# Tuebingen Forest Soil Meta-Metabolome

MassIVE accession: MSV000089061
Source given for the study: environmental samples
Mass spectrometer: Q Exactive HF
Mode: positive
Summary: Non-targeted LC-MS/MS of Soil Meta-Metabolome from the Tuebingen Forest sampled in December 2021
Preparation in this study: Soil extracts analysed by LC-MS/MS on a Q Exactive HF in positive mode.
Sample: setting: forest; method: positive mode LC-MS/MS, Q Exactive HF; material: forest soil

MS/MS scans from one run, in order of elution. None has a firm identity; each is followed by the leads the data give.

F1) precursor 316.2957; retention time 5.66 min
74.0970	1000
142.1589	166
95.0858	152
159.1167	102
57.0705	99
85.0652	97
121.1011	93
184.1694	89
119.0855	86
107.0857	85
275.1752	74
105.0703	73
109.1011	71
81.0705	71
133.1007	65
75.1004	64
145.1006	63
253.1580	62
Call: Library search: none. No formula scored well. Fragments with one fitting formula: 142.1589 C9H20N+, 109.1011 C8H13+, 107.0857 C8H11+, 105.0703 C8H9+, 95.0858 C7H11+, 85.0652 C5H9O+.

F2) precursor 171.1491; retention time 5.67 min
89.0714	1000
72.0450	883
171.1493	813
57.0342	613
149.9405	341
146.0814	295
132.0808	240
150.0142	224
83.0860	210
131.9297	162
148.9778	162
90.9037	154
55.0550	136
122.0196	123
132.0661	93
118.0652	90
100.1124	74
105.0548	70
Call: C9H19N2O+; most likely C9H18N2O as [M+H]+. No structure assigned. Confidence 0.72.
Fragment ions: 171.1493 C9H19N2O+ precursor | 100.1124 C6H14N+ | 89.0714 C3H9N2O+ | 83.0860 C6H11+ | 72.0450 C3H6NO+ | 57.0342 C3H5O+ | 55.0550 C4H7+

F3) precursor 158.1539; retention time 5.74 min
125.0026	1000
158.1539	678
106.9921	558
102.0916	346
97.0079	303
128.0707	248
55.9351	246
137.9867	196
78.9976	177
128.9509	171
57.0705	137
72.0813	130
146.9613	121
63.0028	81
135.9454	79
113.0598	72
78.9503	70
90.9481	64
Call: Tentative composition C9H20NO+. Some main peaks are unassigned, so the spectrum may be mixed.

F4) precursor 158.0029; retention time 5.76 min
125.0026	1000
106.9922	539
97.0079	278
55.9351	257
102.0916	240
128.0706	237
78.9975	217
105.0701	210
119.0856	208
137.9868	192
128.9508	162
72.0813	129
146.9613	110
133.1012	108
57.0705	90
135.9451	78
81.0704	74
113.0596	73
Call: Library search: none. No formula scored well.

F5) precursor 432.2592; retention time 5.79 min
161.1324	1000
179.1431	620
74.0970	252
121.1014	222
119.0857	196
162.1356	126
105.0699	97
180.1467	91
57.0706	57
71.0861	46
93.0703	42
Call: Tentative composition C21H38NO8+. Confidence 0.51.
Fragment ions: 179.1431 C12H19O+ | 161.1324 C12H17+ | 119.0857 C9H11+ | 105.0699 C8H9+ | 93.0703 C7H9+ | 71.0861 C5H11+ | 57.0706 C4H9+

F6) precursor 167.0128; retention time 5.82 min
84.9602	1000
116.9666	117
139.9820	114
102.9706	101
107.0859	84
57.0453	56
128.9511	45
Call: Reads as inorganic or metal-containing ion. Confidence 0.80.

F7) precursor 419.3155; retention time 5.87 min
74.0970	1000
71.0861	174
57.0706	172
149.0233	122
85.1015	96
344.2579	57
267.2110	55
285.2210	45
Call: C26H43O4+; most likely C26H42O4 as [M+H]+. No structure assigned. Some main peaks are unassigned, so the spectrum may be mixed.

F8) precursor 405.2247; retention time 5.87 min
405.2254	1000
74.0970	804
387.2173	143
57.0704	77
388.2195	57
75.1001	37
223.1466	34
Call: C21H34NaO6+; most likely C21H34O6 as [M+Na]+. No structure assigned.

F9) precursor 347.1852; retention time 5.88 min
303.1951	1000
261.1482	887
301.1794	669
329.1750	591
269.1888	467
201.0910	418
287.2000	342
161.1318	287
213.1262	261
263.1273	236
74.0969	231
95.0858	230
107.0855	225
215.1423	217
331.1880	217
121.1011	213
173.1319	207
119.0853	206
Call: C20H27O5+; most likely C20H26O5 as [M+H]+. No structure assigned. Confidence 0.84.
Fragment ions: 329.1750 C20H25O4+ | 303.1951 C19H27O3+ | 301.1794 C19H25O3+ | 263.1273 C15H19O4+ | 261.1482 C16H21O3+ | 215.1423 C15H19O+ | 201.0910 C13H13O2+ | 173.1319 C13H17+ | 161.1318 C12H17+ | 119.0853 C9H11+ | 107.0855 C8H11+ | 95.0858 C7H11+

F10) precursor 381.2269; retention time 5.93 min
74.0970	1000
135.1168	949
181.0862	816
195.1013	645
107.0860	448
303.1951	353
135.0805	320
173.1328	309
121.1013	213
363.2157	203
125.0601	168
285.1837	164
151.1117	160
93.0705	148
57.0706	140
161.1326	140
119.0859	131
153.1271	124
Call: C21H33O6+; most likely C21H32O6 as [M+H]+. No structure assigned. Confidence 0.96.
Fragment ions: 303.1951 C19H27O3+ | 195.1013 C11H15O3+ | 181.0862 C10H13O3+ | 173.1328 C13H17+ | 161.1326 C12H17+ | 153.1271 C10H17O+ | 151.1117 C10H15O+ | 135.1168 C10H15+ | 135.0805 C9H11O+ | 125.0601 C7H9O2+ | 119.0859 C9H11+ | 107.0860 C8H11+ | 93.0705 C7H9+ | 57.0706 C4H9+

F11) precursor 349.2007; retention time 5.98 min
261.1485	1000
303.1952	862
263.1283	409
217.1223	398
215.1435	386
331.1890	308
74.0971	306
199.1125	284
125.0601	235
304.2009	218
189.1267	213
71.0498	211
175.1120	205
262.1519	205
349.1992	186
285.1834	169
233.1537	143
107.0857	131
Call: C20H29O5+; most likely C20H28O5 as [M+H]+. No structure assigned. Confidence 0.86.
Fragment ions: 349.1992 C20H29O5+ precursor | 303.1952 C19H27O3+ | 263.1283 C15H19O4+ | 261.1485 C16H21O3+ | 233.1537 C15H21O2+ | 217.1223 C14H17O2+ | 215.1435 C15H19O+ | 199.1125 C14H15O+ | 189.1267 C13H17O+ | 175.1120 C12H15O+ | 125.0601 C7H9O2+ | 107.0857 C8H11+ | 71.0498 C4H7O+

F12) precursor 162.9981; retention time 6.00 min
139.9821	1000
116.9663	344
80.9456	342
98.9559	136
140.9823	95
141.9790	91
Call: Reads as inorganic or metal-containing ion. Confidence 0.80.

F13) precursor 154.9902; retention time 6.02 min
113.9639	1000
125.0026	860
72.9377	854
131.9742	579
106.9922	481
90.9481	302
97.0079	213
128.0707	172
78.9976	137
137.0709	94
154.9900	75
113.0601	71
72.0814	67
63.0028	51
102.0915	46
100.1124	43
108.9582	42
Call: Reads as iron adduct ion (FeC4H7N2O+). Confidence 0.90.

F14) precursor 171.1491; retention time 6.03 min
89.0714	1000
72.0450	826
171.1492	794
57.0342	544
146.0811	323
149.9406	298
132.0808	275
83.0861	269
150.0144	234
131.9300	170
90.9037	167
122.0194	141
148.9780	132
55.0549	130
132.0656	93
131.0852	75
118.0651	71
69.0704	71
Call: C9H19N2O+; most likely C9H18N2O as [M+H]+. No structure assigned. Confidence 0.72.
Fragment ions: 171.1492 C9H19N2O+ precursor | 89.0714 C3H9N2O+ | 83.0861 C6H11+ | 72.0450 C3H6NO+ | 69.0704 C5H9+ | 57.0342 C3H5O+ | 55.0549 C4H7+

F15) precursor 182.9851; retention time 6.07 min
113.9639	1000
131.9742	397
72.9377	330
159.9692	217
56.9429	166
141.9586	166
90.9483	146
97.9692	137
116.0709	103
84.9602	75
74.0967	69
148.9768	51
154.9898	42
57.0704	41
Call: Reads as inorganic or metal-containing ion. Confidence 0.80.

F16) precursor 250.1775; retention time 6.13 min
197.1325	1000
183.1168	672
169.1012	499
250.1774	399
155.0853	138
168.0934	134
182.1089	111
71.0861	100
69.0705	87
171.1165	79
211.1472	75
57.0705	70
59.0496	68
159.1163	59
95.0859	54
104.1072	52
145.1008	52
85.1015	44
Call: Composition C13H25NNaO2+; not identified further. This ion alone may not settle the call. Some main peaks are unassigned, so the spectrum may be mixed.

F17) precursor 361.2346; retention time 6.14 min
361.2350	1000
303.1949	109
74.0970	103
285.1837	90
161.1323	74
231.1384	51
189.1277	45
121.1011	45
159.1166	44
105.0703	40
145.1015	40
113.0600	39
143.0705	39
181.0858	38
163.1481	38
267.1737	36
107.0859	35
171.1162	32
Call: C20H34NaO4+; most likely C20H34O4 as [M+Na]+. No structure assigned. Confidence 0.78.
Fragment ions: 361.2350 C20H34NaO4+ precursor | 285.1837 C17H26NaO2+ | 189.1277 C13H17O+ | 181.0858 C10H13O3+ | 171.1162 C13H15+ | 163.1481 C12H19+ | 161.1323 C12H17+ | 159.1166 C12H15+ | 145.1015 C11H13+ | 143.0705 C7H11O3+ | 113.0600 C6H9O2+ | 107.0859 C8H11+ | 105.0703 C8H9+

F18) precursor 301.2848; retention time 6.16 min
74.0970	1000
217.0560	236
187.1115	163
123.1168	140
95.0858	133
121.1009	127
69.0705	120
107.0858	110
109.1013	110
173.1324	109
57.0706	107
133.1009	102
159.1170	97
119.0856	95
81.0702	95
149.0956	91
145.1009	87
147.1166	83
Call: Tentative composition C17H37N2O2+. A better scan would help confirm this. Confidence 0.76.
Fragment ions: 159.1170 C12H15+ | 149.0956 C10H13O+ | 147.1166 C11H15+ | 145.1009 C11H13+ | 123.1168 C9H15+ | 119.0856 C9H11+ | 109.1013 C8H13+ | 107.0858 C8H11+ | 95.0858 C7H11+ | 81.0702 C6H9+ | 74.0970 C4H12N+ | 69.0705 C5H9+ | 57.0706 C4H9+

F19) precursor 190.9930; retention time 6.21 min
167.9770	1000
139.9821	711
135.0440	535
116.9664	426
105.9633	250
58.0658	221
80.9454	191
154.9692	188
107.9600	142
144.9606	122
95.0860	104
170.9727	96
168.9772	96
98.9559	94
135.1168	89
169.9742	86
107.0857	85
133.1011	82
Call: Reads as inorganic or metal-containing ion. Confidence 0.80.

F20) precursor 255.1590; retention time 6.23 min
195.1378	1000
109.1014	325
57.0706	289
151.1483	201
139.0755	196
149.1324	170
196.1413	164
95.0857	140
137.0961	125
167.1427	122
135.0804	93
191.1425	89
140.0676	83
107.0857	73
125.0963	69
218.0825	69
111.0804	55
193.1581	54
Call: C14H23O4+; most likely C14H22O4 as [M+H]+. No structure assigned. Confidence 0.89.
Fragment ions: 195.1378 C12H19O2+ | 193.1581 C13H21O+ | 191.1425 C13H19O+ | 167.1427 C11H19O+ | 151.1483 C11H19+ | 149.1324 C11H17+ | 139.0755 C8H11O2+ | 137.0961 C9H13O+ | 135.0804 C9H11O+ | 125.0963 C8H13O+ | 111.0804 C7H11O+ | 109.1014 C8H13+ | 107.0857 C8H11+ | 95.0857 C7H11+ | 57.0706 C4H9+

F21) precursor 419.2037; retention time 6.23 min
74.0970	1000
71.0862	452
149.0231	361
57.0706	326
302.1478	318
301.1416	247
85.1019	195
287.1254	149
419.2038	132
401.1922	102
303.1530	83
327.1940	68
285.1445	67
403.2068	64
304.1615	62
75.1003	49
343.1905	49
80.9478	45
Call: Tentative composition C21H32NaO7+. This ion alone may not settle the call. Confidence 0.83.
Fragment ions: 419.2038 C21H32NaO7+ precursor | 343.1905 C21H27O4+ | 327.1940 C19H28NaO3+ | 301.1416 C16H22NaO4+ | 287.1254 C15H20NaO4+ | 149.0231 C8H5O3+ | 85.1019 C6H13+ | 71.0862 C5H11+ | 57.0706 C4H9+

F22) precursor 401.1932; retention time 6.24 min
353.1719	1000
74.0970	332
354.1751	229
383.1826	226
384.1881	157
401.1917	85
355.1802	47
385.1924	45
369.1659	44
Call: Tentative composition C21H30NaO6+. Confidence 0.66.
Fragment ions: 401.1917 C21H30NaO6+ precursor | 383.1826 C21H28NaO5+ | 353.1719 C20H26NaO4+

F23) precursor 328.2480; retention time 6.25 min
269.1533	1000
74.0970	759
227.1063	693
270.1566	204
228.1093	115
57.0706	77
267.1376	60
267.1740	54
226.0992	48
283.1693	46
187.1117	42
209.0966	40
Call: C18H34NO4+; most likely C18H33NO4 as [M+H]+. No structure assigned. Some main peaks are unassigned, so the spectrum may be mixed.

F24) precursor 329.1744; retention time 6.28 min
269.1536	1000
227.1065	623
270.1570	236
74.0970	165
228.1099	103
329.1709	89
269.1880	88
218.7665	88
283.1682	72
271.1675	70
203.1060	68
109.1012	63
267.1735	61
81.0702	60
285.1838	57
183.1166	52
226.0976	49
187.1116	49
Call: C20H25O4+; most likely C20H24O4 as [M+H]+. No structure assigned. Confidence 0.72.
Fragment ions: 269.1536 C18H21O2+ | 227.1065 C15H15O2+ | 203.1060 C13H15O2+ | 187.1116 C13H15O+ | 183.1166 C14H15+ | 109.1012 C8H13+ | 81.0702 C6H9+

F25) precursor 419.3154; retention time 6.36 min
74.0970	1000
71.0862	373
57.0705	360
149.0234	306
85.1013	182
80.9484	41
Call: Composition C26H43O4+; not identified further. Confidence 1.00.
Fragment ions: 149.0234 C8H5O3+ | 85.1013 C6H13+ | 71.0862 C5H11+ | 57.0705 C4H9+
